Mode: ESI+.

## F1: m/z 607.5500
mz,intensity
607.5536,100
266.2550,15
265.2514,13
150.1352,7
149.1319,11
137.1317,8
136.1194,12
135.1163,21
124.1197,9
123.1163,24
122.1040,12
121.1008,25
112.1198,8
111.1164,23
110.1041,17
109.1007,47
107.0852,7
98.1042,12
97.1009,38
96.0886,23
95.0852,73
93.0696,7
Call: Small ions: 149.1319 C11H17+, 137.1317 C10H17+, 135.1163 C10H15+, 123.1163 C9H15+, 121.1008 C9H13+, 111.1164 C8H15+, 109.1007 C8H13+, 107.0852 C8H11+, 97.1009 C7H13+, 95.0852 C7H11+, 93.0696 C7H9+. tR 29.7 min.

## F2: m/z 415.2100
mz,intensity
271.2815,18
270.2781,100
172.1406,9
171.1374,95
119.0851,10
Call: Small ions: 171.1374 C10H19O2+, 119.0851 C9H11+. tR 29.9 min.

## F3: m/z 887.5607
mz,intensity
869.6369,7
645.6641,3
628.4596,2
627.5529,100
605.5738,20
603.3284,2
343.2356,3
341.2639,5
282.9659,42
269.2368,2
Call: Likely formula C47H83O13P ([M+H]+, ion C47H84O13P+). A better scan would help confirm this. tR 29.9 min.
Assigned peaks: 627.5529 C38H75O6+

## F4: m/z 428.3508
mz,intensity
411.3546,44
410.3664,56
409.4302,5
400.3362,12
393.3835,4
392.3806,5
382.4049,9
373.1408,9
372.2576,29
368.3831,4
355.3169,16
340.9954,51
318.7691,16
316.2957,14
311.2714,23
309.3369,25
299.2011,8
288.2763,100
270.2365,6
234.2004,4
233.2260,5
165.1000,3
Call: Tentative composition C28H46NO2+. A better scan would help confirm this. Much of the strong signal is not assigned to this ion. tR 30.0 min.

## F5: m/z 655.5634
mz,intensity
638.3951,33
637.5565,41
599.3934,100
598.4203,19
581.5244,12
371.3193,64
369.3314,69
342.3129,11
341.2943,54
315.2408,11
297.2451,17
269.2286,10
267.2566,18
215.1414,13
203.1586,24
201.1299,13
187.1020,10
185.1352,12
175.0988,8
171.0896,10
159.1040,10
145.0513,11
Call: Tentative composition C43H75O4+. Much of the strong signal is not assigned to this ion. tR 30.0 min.

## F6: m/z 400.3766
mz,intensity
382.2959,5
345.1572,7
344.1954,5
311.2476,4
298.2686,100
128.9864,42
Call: Tentative composition C24H50NO3+. Much of the strong signal is not assigned to this ion. tR 30.1 min.

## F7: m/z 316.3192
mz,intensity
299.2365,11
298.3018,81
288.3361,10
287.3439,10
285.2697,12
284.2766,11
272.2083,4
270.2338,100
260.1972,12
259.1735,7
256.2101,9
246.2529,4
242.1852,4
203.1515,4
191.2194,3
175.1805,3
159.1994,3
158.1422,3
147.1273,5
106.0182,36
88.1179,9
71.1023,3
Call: Tentative composition C19H42NO2+. tR 30.2 min.

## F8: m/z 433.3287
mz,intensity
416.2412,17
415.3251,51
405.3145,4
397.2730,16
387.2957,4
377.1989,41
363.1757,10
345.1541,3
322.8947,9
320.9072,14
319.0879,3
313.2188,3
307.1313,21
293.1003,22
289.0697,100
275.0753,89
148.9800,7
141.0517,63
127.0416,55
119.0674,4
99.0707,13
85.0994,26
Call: Tentative composition C27H45O4+. A better scan would help confirm this. Much of the strong signal is not assigned to this ion. tR 30.3 min.

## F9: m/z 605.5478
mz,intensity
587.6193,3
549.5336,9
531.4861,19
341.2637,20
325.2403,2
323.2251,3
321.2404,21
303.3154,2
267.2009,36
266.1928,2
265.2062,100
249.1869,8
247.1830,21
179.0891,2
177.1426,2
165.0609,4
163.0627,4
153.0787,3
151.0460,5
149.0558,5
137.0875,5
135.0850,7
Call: Composition C39H73O4+; not identified further. A better scan would help confirm this. tR 30.4 min.

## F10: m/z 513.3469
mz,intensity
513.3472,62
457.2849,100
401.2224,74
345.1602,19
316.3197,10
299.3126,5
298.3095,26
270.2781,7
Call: Tentative composition C32H50O3P+. tR 30.4 min.
Possible structures for C32H49O3P [M+H]+ (probability): 12% CC(C)COp1oc2c(C(C)(C)C)cc(C(C)(C)C)cc2c2cc(C(C)(C)C)cc(C(C)(C)C)c2o1; 8% CCCCOp1oc2c(C(C)(C)C)cc(C(C)(C)C)cc2c2cc(C(C)(C)C)cc(C(C)(C)C)c2o1 (in silico); 4% CC(C)COp1oc2c(CC(C)C)cc(CC(C)C)cc2c2cc(CC(C)C)cc(CC(C)C)c2o1; 76% none of these
Assigned peaks: 345.1602 C20H26O3P+ loss of C12H24; 401.2224 C24H34O3P+ loss of C8H16; 457.2849 C28H42O3P+ loss of C4H8; 513.3472 C32H50O3P+ (precursor)

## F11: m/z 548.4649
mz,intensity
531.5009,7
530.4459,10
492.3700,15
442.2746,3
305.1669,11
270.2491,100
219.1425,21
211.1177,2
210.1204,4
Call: Tentative composition C34H62NO4+. A better scan would help confirm this. Much of the strong signal is not assigned to this ion. tR 30.5 min.

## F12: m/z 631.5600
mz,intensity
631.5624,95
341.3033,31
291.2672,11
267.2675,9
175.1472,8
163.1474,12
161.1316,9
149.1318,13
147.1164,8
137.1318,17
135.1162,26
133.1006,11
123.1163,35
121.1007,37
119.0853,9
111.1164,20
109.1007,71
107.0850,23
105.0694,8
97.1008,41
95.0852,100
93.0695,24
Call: Likely formula C41H76O5 ([M+H-H2O]+, ion C41H75O4+). Likely class: Glycerolipids. tR 30.5 min.
Assigned peaks: 93.0695 C7H9+; 95.0852 C7H11+; 97.1008 C7H13+; 105.0694 C8H9+; 107.0850 C8H11+; 109.1007 C8H13+; 111.1164 C8H15+; 119.0853 C9H11+; 121.1007 C9H13+; 123.1163 C9H15+; 133.1006 C10H13+; 135.1162 C10H15+; 137.1318 C10H17+; 147.1164 C11H15+; 149.1318 C11H17+; 161.1316 C12H17+; 163.1474 C12H19+; 175.1472 C13H19+; 267.2675 C18H35O+; 291.2672 C20H35O+; 341.3033 C21H41O3+; 631.5624 C41H75O4+ (precursor)

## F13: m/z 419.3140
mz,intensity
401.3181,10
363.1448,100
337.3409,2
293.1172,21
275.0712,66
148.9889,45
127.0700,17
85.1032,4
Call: Composition C26H43O4+; not identified further. A better scan would help confirm this. Much of the strong signal is not assigned to this ion. tR 30.6 min.

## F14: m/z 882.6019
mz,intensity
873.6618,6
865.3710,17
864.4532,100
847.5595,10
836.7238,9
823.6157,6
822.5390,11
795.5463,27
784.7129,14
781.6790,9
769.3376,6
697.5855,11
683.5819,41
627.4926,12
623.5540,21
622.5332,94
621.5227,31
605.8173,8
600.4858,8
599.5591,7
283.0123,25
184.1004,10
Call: Tentative composition C45H89NO13P+. Another ion of the same compound would help confirm this. tR 30.7 min.

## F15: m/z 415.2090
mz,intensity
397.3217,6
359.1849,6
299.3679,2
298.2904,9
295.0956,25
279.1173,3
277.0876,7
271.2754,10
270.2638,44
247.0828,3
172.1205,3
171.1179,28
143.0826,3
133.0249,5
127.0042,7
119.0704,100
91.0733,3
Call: Tentative composition C24H31O6+. A better scan would help confirm this. tR 30.9 min.
Possible structures for C24H30O6 [M+H]+ (probability): 11% Dimethyldibenzylidene sorbitol, Cc1ccc(C2OC3COC(c4ccc(C)c(C)c4)OC3C(C(O)CO)O2)cc1C; 6% CCc1ccc(C2OC3COC(c4ccc(CC)cc4)OC3C(C(O)CO)O2)cc1; 83% none of these
Assigned peaks: 119.0704 C5H11O3+; 359.1849 C21H27O5+ loss of C3H4O

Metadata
Organism or sample type: Homo sapiens
Instrument: LTQ Orbitrap Velos
Preparation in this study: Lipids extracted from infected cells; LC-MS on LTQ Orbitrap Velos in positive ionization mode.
Strain: 2B4
Time: 24 h post-infection
Method: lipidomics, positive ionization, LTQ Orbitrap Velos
Dose: MOI 5
Treatment: mock infection
Material: cells
Dataset: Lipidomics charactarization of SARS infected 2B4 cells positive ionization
